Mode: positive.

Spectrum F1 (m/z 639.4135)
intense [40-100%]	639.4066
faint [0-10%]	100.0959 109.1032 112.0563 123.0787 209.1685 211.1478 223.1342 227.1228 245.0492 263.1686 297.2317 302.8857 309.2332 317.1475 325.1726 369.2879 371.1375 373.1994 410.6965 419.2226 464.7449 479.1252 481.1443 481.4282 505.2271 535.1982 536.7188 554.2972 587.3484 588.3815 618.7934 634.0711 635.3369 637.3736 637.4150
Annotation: Tentative composition C33H60NaO10+. This ion alone may not settle the call. Retention 6.5 min.

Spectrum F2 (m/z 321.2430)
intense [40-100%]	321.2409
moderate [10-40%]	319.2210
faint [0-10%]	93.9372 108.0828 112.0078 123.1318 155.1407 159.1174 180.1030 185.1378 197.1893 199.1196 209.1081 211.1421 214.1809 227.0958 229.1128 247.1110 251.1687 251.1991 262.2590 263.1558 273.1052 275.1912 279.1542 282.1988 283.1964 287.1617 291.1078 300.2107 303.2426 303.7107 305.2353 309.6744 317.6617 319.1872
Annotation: Tentative composition C20H33O3+. This scan alone may not settle the call. Retention 7.1 min.

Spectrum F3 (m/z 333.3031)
intense [40-100%]	151.0961 [C6H15O4+]
moderate [10-40%]	133.0851 331.2229 333.2991 [C19H41O4+ precursor]
faint [0-10%]	99.1146 111.1164 [C8H15+] 112.0836 113.1296 114.1326 127.1498 [C9H19+] 134.0898 135.0503 146.0172 152.0993 153.0938 156.1338 157.1052 174.9689 175.1061 189.0442 198.0985 231.8654 239.1284 254.1645 259.1641 262.1493 275.1995 279.2405 288.7016 289.1515 291.1721 295.1740 299.1951 313.2577 317.1825 325.1904
Annotation: Tentatively 2-[2-(2-tridecoxyethoxy)ethoxy]ethanol, CCCCCCCCCCCCCOCCOCCOCCO or a related isomer (C19H40O4, [M+H]+). Retention 6.8 min.
Possible structures for C19H40O4 [M+H]+ (probability): 2-[2-(2-tridecoxyethoxy)ethoxy]ethanol, CCCCCCCCCCCCCOCCOCCOCCO, p=0.68; none of these, p=0.32

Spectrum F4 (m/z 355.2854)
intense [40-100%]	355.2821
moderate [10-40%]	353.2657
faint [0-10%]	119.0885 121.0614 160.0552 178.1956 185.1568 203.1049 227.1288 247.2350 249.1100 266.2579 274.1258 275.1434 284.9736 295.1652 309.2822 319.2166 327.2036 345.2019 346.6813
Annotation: Tentative composition C21H39O4+. This scan alone may not settle the call. Retention 6.6 min.

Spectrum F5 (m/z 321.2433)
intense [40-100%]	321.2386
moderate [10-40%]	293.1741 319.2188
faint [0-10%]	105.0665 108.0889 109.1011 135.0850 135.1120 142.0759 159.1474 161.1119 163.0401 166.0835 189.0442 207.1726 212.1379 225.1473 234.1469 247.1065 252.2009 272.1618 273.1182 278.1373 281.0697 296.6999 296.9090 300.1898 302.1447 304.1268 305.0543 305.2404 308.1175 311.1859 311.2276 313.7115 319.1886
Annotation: Tentative composition C20H33O3+. This scan alone may not settle the call. Retention 7.2 min.

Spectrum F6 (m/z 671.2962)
intense [40-100%]	671.2899 [C30H48NaO15+ precursor]
moderate [10-40%]	281.0953 395.1716
faint [0-10%]	135.0481 163.0352 [C7H8NaO3+] 195.0646 203.0965 213.0866 [C12H14NaO2+] 216.9394 223.1065 237.1474 275.0922 [C15H15O5+] 277.1394 [C14H22NaO4+] 278.1243 299.1035 301.1046 349.1722 385.1436 [C16H26NaO9+] 396.1795 398.2325 404.1324 410.8741 444.0593 475.2602 540.2541 555.7622 560.2804 561.1099 567.2363 [C26H40NaO12+] 584.6414 597.1622 632.4036 632.7189 639.8177 661.3005 669.3492
Annotation: C30H48NaO15+; most likely C30H48O15 as [M+Na]+. No structure assigned. This scan alone may not settle the call. Retention 4.5 min.

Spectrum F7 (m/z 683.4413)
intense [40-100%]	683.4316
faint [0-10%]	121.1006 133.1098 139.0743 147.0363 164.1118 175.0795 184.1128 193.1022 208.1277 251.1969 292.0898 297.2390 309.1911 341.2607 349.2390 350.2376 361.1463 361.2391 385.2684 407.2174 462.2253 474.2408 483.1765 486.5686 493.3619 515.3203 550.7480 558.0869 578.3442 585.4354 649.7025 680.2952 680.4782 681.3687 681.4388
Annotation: Tentative composition C35H64NaO11+. This ion alone may not settle the call. Retention 6.4 min.

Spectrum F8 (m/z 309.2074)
intense [40-100%]	149.0926 [C8H14NaO+] 207.0987 [C10H16NaO3+] 309.2042 [C16H30NaO4+ precursor]
moderate [10-40%]	166.0953 221.1121 [C11H18NaO3+] 291.1911 [C16H28NaO3+]
faint [0-10%]	109.1073 123.0475 133.0982 137.0619 148.0855 151.0715 [C7H12NaO2+] 159.0871 167.1048 181.0828 183.1013 [C10H15O3+] 190.1224 191.1075 195.0996 [C9H16NaO3+] 205.1264 208.1017 209.1096 222.1221 229.0729 233.1852 235.1320 [C12H20NaO3+] 249.1410 264.2052 267.0701 268.2260 269.8975 292.1938 293.2118 307.1471 307.1865 307.2151
Annotation: Tentative composition C16H30NaO4+. Retention 5.3 min.

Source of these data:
Sample origin: Cyanobacteria
Acquired on: maXis
Preparation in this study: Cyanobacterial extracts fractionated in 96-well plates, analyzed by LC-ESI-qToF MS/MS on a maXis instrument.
Run details: method: LC-ESI-qToF MS/MS, maXis
Study: Cyanobacteria
